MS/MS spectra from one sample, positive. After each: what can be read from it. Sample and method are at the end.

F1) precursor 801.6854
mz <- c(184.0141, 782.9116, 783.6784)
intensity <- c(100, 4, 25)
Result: Probably SM 41:1;O2, C46H93N2O6P, as [M+H]+. A better scan would help confirm this. Eluted at 24.5 min.

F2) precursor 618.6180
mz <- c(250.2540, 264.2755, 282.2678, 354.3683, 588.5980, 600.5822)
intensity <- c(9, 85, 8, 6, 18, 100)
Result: A weak lead: Cer 41:1;O2, C41H81NO3, [M+H-H2O]+. Much of the strong signal is not assigned to this ion. Eluted at 24.7 min.

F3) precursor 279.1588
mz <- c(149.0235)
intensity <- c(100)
ann <- c("C8H5O3+")
Result: C16H23O4+; most likely C16H22O4 as [M+H]+. No structure assigned. Class: Benzene and substituted derivatives. Eluted at 24.7 min.
Possible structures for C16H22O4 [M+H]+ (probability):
- Dibutyl phthalate, CCCCOC(=O)c1ccccc1C(=O)OCCCC (0.27)
- Diisobutyl phthalate, CC(C)COC(=O)c1ccccc1C(=O)OCC(C)C (0.07)
- Octyl hydrogen phthalate, CCCCCCCCOC(=O)c1ccccc1C(=O)O (0.06)
- not listed (0.60)

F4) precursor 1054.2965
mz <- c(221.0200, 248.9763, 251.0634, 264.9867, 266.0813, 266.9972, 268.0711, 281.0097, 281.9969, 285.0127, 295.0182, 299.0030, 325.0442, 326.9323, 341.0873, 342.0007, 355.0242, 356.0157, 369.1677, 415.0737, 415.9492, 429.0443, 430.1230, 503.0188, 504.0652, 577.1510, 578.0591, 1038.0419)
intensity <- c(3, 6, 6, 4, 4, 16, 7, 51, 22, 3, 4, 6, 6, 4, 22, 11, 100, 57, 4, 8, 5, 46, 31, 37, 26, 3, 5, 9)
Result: Likely siloxane background ion. A better scan would help confirm this. Eluted at 24.9 min.

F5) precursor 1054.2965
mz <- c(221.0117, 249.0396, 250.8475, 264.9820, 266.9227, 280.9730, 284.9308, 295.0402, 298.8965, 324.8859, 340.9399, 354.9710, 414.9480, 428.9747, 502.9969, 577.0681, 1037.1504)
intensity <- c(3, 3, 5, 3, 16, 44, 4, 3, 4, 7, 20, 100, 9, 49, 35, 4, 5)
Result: Likely siloxane background ion. A better scan would help confirm this. Eluted at 24.9 min.

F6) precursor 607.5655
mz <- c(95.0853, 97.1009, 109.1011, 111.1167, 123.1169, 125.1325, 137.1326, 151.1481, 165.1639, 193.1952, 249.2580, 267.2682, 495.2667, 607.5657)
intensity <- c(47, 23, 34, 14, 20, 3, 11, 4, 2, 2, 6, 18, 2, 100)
ann <- c("C7H11+", "C7H13+", "C8H13+", "C8H15+", "C9H15+", "C9H17+", "C10H17+", "C11H19+", "C12H21+", NA, "C18H33+", "C18H35O+", NA, "precursor")
Result: Composition C39H75O4+; not identified further. Eluted at 24.9 min.

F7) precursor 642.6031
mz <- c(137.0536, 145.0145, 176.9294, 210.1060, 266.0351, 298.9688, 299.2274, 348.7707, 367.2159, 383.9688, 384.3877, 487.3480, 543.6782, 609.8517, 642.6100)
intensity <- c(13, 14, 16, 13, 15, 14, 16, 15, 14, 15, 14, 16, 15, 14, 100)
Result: Ion formula probably C39H80NO5+. A better scan would help confirm this. Eluted at 25.0 min.

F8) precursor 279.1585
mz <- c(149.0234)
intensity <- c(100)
ann <- c("C8H5O3+")
Result: Tentatively Dibutyl phthalate, CCCCOC(=O)c1ccccc1C(=O)OCCCC or a related isomer (C16H22O4, [M+H]+). Eluted at 25.1 min.
Possible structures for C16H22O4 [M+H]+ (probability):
- Dibutyl phthalate, CCCCOC(=O)c1ccccc1C(=O)OCCCC (0.52)
- Diisobutyl phthalate, CC(C)COC(=O)c1ccccc1C(=O)OCC(C)C (0.07)
- MEHP, CCCCC(CC)COC(=O)c1ccccc1C(=O)O (0.05)
- not listed (0.36)

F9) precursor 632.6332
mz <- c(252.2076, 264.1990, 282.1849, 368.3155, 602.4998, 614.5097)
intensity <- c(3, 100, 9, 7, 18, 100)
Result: Ion formula probably C42H82NO2+. A better scan would help confirm this. Much of the strong signal is not assigned to this ion. Eluted at 25.1 min.

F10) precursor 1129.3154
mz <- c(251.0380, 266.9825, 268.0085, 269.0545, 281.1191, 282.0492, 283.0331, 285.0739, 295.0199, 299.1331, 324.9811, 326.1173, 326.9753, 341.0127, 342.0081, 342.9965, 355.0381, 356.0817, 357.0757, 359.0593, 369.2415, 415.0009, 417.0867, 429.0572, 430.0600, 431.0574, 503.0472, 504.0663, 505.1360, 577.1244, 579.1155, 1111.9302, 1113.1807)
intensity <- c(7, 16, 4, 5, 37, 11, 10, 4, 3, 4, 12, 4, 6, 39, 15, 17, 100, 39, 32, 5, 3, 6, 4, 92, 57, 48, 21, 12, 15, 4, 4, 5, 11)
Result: Likely siloxane background ion. A better scan would help confirm this. Eluted at 25.2 min.

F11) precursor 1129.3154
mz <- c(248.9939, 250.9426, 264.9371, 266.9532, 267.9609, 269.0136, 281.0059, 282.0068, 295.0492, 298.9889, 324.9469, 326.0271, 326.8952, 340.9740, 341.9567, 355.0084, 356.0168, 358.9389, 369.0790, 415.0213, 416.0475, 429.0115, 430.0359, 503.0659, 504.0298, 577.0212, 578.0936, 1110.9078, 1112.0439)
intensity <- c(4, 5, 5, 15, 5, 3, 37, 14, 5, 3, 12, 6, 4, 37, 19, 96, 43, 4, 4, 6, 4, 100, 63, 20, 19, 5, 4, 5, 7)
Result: Likely siloxane background ion. A better scan would help confirm this. Eluted at 25.2 min.

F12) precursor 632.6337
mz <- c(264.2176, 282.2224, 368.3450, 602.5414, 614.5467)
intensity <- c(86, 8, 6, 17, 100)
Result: Composition C42H82NO2+; not identified further. A better scan would help confirm this. Much of the strong signal is not assigned to this ion. Eluted at 25.3 min.

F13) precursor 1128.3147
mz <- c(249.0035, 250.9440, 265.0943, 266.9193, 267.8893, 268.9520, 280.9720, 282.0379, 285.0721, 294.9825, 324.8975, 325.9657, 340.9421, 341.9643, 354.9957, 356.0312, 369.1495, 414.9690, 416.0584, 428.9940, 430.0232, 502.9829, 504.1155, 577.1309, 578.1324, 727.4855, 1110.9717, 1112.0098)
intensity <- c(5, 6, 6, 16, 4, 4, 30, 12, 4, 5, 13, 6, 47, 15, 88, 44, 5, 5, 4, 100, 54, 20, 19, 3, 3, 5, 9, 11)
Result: Likely siloxane background ion. A better scan would help confirm this. Eluted at 25.4 min.

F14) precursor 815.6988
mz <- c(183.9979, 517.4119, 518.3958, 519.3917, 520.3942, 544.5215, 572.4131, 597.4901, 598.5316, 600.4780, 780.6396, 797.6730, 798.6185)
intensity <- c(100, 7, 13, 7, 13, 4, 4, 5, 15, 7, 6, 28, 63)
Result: Ion formula probably C47H96N2O6P+. Much of the strong signal is not assigned to this ion. Eluted at 25.5 min.

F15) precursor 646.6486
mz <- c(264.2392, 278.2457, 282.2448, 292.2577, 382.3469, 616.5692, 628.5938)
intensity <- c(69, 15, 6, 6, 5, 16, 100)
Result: Composition C43H84NO2+; not identified further. A better scan would help confirm this. Much of the strong signal is not assigned to this ion. Eluted at 25.5 min.

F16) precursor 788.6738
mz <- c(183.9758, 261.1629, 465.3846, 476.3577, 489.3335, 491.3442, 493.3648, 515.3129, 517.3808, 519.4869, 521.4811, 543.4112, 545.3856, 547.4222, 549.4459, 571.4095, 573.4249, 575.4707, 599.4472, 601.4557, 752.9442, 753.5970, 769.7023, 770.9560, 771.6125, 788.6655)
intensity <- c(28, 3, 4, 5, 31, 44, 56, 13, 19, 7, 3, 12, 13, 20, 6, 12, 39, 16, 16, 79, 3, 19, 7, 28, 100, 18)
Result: Ion formula probably C49H90NO6+. A better scan would help confirm this. Much of the strong signal is not assigned to this ion. Eluted at 25.6 min.

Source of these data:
Acquired on: LTQ Velos ETD
Method: LC-MS/MS lipidomics positive mode
Run type: pooled QC
Title: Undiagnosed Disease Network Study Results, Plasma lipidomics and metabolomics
